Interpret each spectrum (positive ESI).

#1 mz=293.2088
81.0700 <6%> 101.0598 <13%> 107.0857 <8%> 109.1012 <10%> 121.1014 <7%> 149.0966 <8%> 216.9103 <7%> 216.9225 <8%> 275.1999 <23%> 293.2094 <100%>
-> Likely formula C16H30O3 ([M+Na]+, ion C16H30NaO3+). This ion alone may not settle the call. Retention time: 1204 s.
Assigned peaks: 293.2094 = precursor; 149.0966 = C10H13O+; 109.1012 = C8H13+; 107.0857 = C8H11+; 101.0598 = C5H9O2+; 81.0700 = C6H9+

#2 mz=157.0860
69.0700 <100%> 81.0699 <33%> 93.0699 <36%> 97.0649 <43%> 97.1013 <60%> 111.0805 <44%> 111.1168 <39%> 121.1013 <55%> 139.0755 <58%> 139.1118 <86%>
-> Likely formula C8H12O3 ([M+H]+, ion C8H13O3+). Retention time: 1266 s.
Assigned peaks: 139.0755 = C8H11O2+ (loss of H2O); 111.0805 = C7H11O+ (loss of CH2O2); 97.0649 = C6H9O+ (loss of C2H4O2); 93.0699 = C7H9+ (loss of CH2O2 + H2O); 81.0699 = C6H9+ (loss of C2H4O3); 69.0700 = C5H9+ (loss of C3H4O3)

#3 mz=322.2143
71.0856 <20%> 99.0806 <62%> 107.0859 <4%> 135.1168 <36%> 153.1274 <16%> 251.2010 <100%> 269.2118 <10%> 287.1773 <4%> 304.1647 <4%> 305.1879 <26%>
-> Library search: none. Ranked ion formulas (unconfirmed): C15H33NO4P+, score 0.87. If C15H33NO4P+: main product ions: 305.1879 C15H30O4P+, 287.1773 C15H28O3P+, 153.1274 C10H17O+, 135.1168 C10H15+, 107.0859 C8H11+, 99.0806 C6H11O+, 71.0856 C5H11+. Neutral losses: NH3 to 305.1879. Retention time: 1278 s.

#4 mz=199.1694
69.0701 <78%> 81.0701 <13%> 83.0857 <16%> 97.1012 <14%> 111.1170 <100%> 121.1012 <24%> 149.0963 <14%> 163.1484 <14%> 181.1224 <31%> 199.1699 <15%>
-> Likely formula C12H22O2 ([M+H]+, ion C12H23O2+). Retention time: 1193 s.
Assigned peaks: 199.1699 = precursor; 163.1484 = C12H19+ (loss of 2 H2O); 111.1170 = C8H15+ (loss of C4H8O2); 97.1012 = C7H13+; 83.0857 = C6H11+; 81.0701 = C6H9+; 69.0701 = C5H9+

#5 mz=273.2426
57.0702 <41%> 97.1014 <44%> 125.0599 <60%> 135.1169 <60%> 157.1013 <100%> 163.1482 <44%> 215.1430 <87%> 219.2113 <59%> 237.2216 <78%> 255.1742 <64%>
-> Likely formula C16H32O3 ([M+H]+, ion C16H33O3+). Retention time: 1220 s.

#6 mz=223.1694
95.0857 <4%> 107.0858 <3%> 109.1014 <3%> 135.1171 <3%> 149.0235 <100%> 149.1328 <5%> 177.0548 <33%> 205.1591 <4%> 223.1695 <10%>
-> Composition C14H23O2+; not identified further. Some main peaks are unassigned, so the spectrum may be mixed. Retention time: 1198 s.

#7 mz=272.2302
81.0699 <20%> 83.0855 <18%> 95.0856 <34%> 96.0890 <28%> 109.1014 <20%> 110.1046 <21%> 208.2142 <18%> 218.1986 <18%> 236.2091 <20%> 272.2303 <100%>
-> Composition C16H31O3+; not identified further. What was isolated is the M+1 isotope of that ion. Retention time: 1249 s.

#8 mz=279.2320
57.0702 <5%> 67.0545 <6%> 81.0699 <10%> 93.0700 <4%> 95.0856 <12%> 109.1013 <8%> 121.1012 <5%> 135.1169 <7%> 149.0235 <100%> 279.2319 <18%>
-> Composition C18H31O2+; not identified further. Some main peaks are unassigned, so the spectrum may be mixed. Retention time: 1266 s.

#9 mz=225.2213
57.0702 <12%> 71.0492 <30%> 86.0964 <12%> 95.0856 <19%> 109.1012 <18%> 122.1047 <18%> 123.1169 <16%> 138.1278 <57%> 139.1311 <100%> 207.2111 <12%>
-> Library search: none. No formula scored well. Neutral losses: H2O to 207.2111. Low-mass fragments fit 123.1169 C9H15+, 109.1012 C8H13+, 95.0856 C7H11+, 71.0492 C4H7O+, 57.0702 C4H9+. Retention time: 1266 s.

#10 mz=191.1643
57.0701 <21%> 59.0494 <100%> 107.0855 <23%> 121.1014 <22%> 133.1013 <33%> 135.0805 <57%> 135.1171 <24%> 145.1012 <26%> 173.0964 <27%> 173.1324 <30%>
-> Composition C10H23O3+; not identified further. A better scan would help confirm this. Retention time: 1197 s.

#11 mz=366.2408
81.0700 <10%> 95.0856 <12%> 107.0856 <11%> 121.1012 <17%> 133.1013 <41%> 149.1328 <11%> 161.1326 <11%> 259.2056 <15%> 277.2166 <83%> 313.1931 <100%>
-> Ion formula probably C18H37ClNO4+. Retention time: 1190 s.
Assigned peaks: 313.1931 = C18H30ClO2+ (loss of 2 H2O + NH3); 161.1326 = C12H17+; 149.1328 = C11H17+; 133.1013 = C10H13+; 107.0856 = C8H11+; 95.0856 = C7H11+; 81.0700 = C6H9+

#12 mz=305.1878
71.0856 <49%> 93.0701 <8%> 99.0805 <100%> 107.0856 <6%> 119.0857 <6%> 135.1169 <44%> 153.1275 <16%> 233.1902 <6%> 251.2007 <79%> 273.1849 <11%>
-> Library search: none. No formula scored well. Low-mass fragments fit 153.1275 C10H17O+, 135.1169 C10H15+, 119.0857 C9H11+, 107.0856 C8H11+, 99.0805 C6H11O+, 93.0701 C7H9+, 71.0856 C5H11+. Retention time: 1278 s.

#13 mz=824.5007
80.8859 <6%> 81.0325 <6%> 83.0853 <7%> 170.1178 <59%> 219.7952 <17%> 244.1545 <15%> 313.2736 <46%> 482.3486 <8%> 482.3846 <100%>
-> Likely formula C40H73NO16 ([M+H]+, ion C40H74NO16+). Retention time: 1259 s.
Assigned peaks: 482.3846 = C28H52NO5+; 482.3486 = C27H48NO6+; 313.2736 = C19H37O3+; 244.1545 = C12H22NO4+; 170.1178 = C9H16NO2+; 83.0853 = C6H11+

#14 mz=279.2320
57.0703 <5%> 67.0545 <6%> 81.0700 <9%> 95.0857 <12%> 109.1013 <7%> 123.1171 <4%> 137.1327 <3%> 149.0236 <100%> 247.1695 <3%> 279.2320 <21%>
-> Composition C18H31O2+; not identified further. Some main peaks are unassigned, so the spectrum may be mixed. Retention time: 1244 s.

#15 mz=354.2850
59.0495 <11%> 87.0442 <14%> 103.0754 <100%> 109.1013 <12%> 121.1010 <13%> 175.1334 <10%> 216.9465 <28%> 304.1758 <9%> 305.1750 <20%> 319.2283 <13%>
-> Ion formula probably C17H40NO6+. This spectrum alone may not be enough to confirm it. Retention time: 1183 s.
Assigned peaks: 175.1334 = C9H19O3+; 109.1013 = C8H13+; 103.0754 = C5H11O2+; 87.0442 = C4H7O2+; 59.0495 = C3H7O+
Candidates for C17H36O6 [M+NH4]+, with the chance of each: CCOCC(C)OCC(C)OCC(C)OCC(C)OCC(C)O 12%; CCOC(C)COC(C)COC(C)COC(C)COC(C)CO 9%; something else 79%

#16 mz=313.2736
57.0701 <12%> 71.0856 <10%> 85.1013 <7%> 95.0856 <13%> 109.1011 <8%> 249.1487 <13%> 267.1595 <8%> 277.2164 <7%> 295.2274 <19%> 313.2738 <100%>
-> Composition C19H37O3+; not identified further. Retention time: 1228 s.
Assigned peaks: 313.2738 = precursor; 109.1011 = C8H13+; 95.0856 = C7H11+; 85.1013 = C6H13+; 71.0856 = C5H11+; 57.0701 = C4H9+

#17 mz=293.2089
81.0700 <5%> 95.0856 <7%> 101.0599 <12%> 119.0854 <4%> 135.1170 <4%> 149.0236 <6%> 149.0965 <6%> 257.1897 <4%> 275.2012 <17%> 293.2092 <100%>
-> Likely formula C16H30O3 ([M+Na]+, ion C16H30NaO3+). This ion alone may not settle the call. Retention time: 1277 s.
Assigned peaks: 293.2092 = precursor; 149.0965 = C10H13O+; 135.1170 = C10H15+; 119.0854 = C9H11+; 101.0599 = C5H9O2+; 95.0856 = C7H11+; 81.0700 = C6H9+

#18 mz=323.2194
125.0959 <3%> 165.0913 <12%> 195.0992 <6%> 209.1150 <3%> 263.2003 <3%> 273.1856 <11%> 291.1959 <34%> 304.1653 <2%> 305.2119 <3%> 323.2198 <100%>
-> Composition C17H32NaO4+; not identified further. This ion alone may not settle the call. Retention time: 1241 s.

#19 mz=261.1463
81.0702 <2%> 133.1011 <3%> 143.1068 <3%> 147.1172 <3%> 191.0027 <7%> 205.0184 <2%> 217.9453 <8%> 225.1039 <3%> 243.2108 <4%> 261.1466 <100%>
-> Composition C14H22NaO3+; not identified further. This ion alone may not settle the call. Retention time: 1210 s.

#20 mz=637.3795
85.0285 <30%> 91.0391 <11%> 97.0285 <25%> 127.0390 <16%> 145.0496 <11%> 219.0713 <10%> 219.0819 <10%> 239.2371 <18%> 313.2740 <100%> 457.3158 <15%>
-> Ion formula probably C31H57O13+. Retention time: 1227 s.
Assigned peaks: 457.3158 = C25H45O7+; 313.2740 = C19H37O3+; 239.2371 = C16H31O+; 145.0496 = C6H9O4+; 127.0390 = C6H7O3+; 97.0285 = C5H5O2+; 91.0391 = C3H7O3+; 85.0285 = C4H5O2+

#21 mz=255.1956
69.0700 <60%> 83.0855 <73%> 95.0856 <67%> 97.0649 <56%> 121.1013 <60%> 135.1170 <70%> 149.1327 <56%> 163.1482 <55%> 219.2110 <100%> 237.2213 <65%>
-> Composition C15H27O3+; not identified further. Retention time: 1276 s.
Assigned peaks: 163.1482 = C12H19+ (loss of C3H8O3); 149.1327 = C11H17+; 135.1170 = C10H15+; 97.0649 = C6H9O+; 95.0856 = C7H11+; 83.0855 = C6H11+; 69.0700 = C5H9+

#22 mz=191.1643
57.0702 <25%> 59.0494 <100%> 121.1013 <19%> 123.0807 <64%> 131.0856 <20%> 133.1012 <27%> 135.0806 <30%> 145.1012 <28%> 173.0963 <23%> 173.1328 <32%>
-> Likely formula C10H22O3 ([M+H]+, ion C10H23O3+). Retention time: 1220 s.

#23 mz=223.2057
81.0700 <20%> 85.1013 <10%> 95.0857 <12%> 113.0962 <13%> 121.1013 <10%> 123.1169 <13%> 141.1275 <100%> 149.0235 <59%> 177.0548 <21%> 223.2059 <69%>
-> Likely formula C15H26O ([M+H]+, ion C15H27O+). Retention time: 1232 s.
Assigned peaks: 223.2059 = precursor; 141.1275 = C9H17O+ (loss of C6H10); 123.1169 = C9H15+; 113.0962 = C7H13O+; 95.0857 = C7H11+; 85.1013 = C6H13+; 81.0700 = C6H9+
Candidates for C15H26O [M+H]+, with the chance of each: CCCCCCC(=O)C=CC1CCCCC1 (in silico) 7%; pentadeca-12,14-dien-7-one, C=CC=CCCCCC(=O)CCCCCC 4%; something else 89%

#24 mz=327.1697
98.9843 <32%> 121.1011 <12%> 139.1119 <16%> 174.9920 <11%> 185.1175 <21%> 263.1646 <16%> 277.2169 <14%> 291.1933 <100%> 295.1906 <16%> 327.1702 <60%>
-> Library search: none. No formula scored well. Neutral losses: HCl to 291.1933. Low-mass fragments fit 139.1119 C9H15O+. Retention time: 1287 s.

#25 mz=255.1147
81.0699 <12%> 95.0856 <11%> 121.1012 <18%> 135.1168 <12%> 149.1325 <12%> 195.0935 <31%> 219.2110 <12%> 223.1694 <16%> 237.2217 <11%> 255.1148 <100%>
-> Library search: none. No formula scored well. Neutral losses: C2H4O2 to 195.0935. Low-mass fragments fit 149.1325 C11H17+, 135.1168 C10H15+, 95.0856 C7H11+, 81.0699 C6H9+. Retention time: 1270 s.

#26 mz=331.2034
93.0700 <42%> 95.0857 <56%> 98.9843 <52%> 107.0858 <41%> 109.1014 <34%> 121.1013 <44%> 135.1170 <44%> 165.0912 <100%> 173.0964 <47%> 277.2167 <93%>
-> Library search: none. No formula scored well. Low-mass fragments fit 165.0912 C10H13O2+, 135.1170 C10H15+, 109.1014 C8H13+, 107.0858 C8H11+, 95.0857 C7H11+, 93.0700 C7H9+. Retention time: 1261 s.

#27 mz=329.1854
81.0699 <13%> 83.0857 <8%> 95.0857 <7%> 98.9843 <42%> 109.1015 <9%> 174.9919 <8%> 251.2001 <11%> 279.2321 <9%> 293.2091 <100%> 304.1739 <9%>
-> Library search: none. No formula scored well. Neutral losses: HCl to 293.2091. Low-mass fragments fit 109.1015 C8H13+, 95.0857 C7H11+, 83.0857 C6H11+, 81.0699 C6H9+. Retention time: 1271 s.

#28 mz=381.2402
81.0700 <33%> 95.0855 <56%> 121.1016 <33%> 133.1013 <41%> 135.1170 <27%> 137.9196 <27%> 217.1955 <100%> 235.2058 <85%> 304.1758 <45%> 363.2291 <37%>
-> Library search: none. No formula scored well. Neutral losses: H2O to 363.2291. Low-mass fragments fit 135.1170 C10H15+, 133.1013 C10H13+, 95.0855 C7H11+, 81.0700 C6H9+. Retention time: 1206 s.

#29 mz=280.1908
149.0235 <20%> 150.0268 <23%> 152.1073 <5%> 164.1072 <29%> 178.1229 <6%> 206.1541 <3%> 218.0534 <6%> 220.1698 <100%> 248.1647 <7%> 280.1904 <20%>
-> Ion formula probably C16H26NO3+. Retention time: 1236 s.
Assigned peaks: 280.1904 = precursor; 248.1647 = C15H22NO2+ (loss of CH4O); 220.1698 = C14H22NO+ (loss of C2H4O2); 178.1229 = C11H16NO+; 164.1072 = C10H14NO+; 152.1073 = C9H14NO+; 149.0235 = C8H5O3+

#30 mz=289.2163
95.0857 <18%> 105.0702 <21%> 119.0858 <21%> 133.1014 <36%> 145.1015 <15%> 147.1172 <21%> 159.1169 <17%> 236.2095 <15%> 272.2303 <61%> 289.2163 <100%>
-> Composition C19H29O2+; not identified further. Retention time: 1289 s.
Assigned peaks: 289.2163 = precursor; 159.1169 = C12H15+; 147.1172 = C11H15+; 145.1015 = C11H13+; 133.1014 = C10H13+; 119.0858 = C9H11+; 105.0702 = C8H9+; 95.0857 = C7H11+

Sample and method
Listed for the study as a whole: Synechococcus, environmental samples
Mass spectrometer: Q Exactive HF
Preparation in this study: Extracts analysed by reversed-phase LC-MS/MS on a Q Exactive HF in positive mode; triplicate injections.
Sample metadata: method: positive mode LC-MS/MS, Q Exactive HF; material: algae extract
Title: DOM Interlab-LCMS 2021 - Lab24
Tags: InterLab Study, DOM
MassIVE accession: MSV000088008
